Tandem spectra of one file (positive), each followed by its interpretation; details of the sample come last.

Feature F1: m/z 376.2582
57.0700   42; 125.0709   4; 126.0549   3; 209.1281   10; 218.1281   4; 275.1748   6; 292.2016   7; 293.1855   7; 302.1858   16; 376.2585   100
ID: [M+H]+ of C21H33N3O3, probably CC(C)(C)C(=O)Nc1cc(NC(=O)C(C)(C)C)cc(NC(=O)C(C)(C)C)c1. Class: Benzene and substituted derivatives. Estimated probability 0.75. Eluted at 6.4 min.
Peak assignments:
  57.0700: C4H9+ (piece *C(C)(C)C)
  125.0709: C6H9N2O+
  126.0549: C6H8NO2+
  209.1281: C11H17N2O2+
  218.1281: C12H16N3O+
  275.1748: C16H23N2O2+ (piece *c1cc(NC(=O)C(C)(C)C)cc(NC(=O)C(C)(C)C)c1)
  292.2016: C16H26N3O2+ (piece *Nc1cc(NC(=O)C(C)(C)C)cc(NC(=O)C(C)(C)C)c1)
  293.1855: C16H25N2O3+ (loss of C5H9N)
  302.1858: C17H24N3O2+ (loss of C4H10O)
  376.2585: C21H34N3O3+ (precursor)
Ranked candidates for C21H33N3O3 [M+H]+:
  CC(C)(C)C(=O)Nc1cc(NC(=O)C(C)(C)C)cc(NC(=O)C(C)(C)C)c1, p=0.75
  something else, p=0.25

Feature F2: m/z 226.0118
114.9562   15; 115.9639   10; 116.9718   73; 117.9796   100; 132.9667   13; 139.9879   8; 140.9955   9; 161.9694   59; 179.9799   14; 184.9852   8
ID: Reads as inorganic or metal-containing ion. Estimated probability 0.80. Eluted at 6.5 min.

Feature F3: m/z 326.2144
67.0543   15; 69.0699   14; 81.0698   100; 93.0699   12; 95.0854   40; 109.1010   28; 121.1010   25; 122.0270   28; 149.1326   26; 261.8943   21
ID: Tentatively S-farnesylcysteine, CC(C)=CCCC(C)=CCCC(C)=CCSCC(N)C(=O)O (C18H31NO2S, [M+H]+). Class: Prenol lipids. Estimated probability 0.69. Eluted at 6.4 min.
Peak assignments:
  67.0543: C5H7+
  69.0699: C5H9+
  81.0698: C6H9+
  93.0699: C7H9+
  95.0854: C7H11+
  109.1010: C8H13+
  121.1010: C9H13+
  122.0270: C3H8NO2S+
  149.1326: C11H17+
Ranked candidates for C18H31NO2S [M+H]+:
  S-farnesylcysteine, CC(C)=CCCC(C)=CCCC(C)=CCSCC(N)C(=O)O, p=0.69
  CC(C)=CCCC(C)=CCCC(C)=CCNC(CS)C(=O)O, p=0.08
  something else, p=0.23

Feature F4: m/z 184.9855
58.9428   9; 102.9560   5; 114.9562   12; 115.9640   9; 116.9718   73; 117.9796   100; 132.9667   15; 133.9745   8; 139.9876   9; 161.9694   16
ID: Reads as inorganic or metal-containing ion. Estimated probability 0.80. Eluted at 6.6 min.

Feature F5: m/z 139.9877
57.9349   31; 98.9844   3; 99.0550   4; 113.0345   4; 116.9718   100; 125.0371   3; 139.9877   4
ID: Reads as inorganic or metal-containing ion. A better scan would help confirm this. Estimated probability 0.78. Eluted at 6.4 min.

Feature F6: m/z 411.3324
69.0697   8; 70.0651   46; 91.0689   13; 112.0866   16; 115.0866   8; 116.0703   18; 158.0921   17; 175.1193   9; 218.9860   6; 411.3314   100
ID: Tentatively the lipid FA 16:1 amide of arginine (C22H42N4O3, [M+H]+). Estimated probability 0.57. Eluted at 6.5 min.
Peak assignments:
  69.0697: C5H9+
  70.0651: C4H8N+
  112.0866: C5H10N3+
  115.0866: C5H11N2O+
  116.0703: C5H10NO2+
  158.0921: C6H12N3O2+
  175.1193: C6H15N4O2+
  411.3314: C22H43N4O3+ (precursor)

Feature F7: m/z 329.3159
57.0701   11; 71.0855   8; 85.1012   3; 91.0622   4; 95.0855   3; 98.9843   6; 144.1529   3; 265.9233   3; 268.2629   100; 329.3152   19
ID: Likely N,N-dimethyl-3-(tetradecanoylamino)propan-1-amine oxide, CCCCCCCCCCCCCC(=O)NCCC[N+](C)(C)[O-] or a close isomer (C19H40N2O2, [M+H]+). Class: Fatty Acyls. Estimated probability 0.77. Eluted at 6.5 min.
Peak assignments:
  57.0701: C4H9+
  71.0855: C5H11+
  268.2629: C17H34NO+ (loss of C2H7NO)
  329.3152: C19H41N2O2+ (precursor)
Ranked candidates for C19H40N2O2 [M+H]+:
  N,N-dimethyl-3-(tetradecanoylamino)propan-1-amine oxide, CCCCCCCCCCCCCC(=O)NCCC[N+](C)(C)[O-], p=0.77
  something else, p=0.23

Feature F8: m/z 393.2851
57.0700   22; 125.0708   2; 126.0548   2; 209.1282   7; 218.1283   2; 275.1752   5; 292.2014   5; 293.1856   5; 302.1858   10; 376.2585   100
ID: Tentatively CC(C)(C)C(=O)Nc1cc(NC(=O)C(C)(C)C)cc(NC(=O)C(C)(C)C)c1 (C21H33N3O3, [M+NH4]+). Class: Benzene and substituted derivatives. Estimated probability 0.60. Eluted at 6.4 min.
Peak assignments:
  57.0700: C4H9+
  209.1282: C11H17N2O2+
  275.1752: C16H23N2O2+
  292.2014: C16H26N3O2+
  293.1856: C16H25N2O3+
  376.2585: C21H34N3O3+ (loss of NH3)
Ranked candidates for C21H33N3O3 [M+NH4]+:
  CC(C)(C)C(=O)Nc1cc(NC(=O)C(C)(C)C)cc(NC(=O)C(C)(C)C)c1, p=0.60
  something else, p=0.40

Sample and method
Source: Mus musculus
Acquired on: Q Exactive
Sample: genotype: wild type; material: ileum; extract: 70% methanol
Study: BAAT knockout mouse metabolome
Accession: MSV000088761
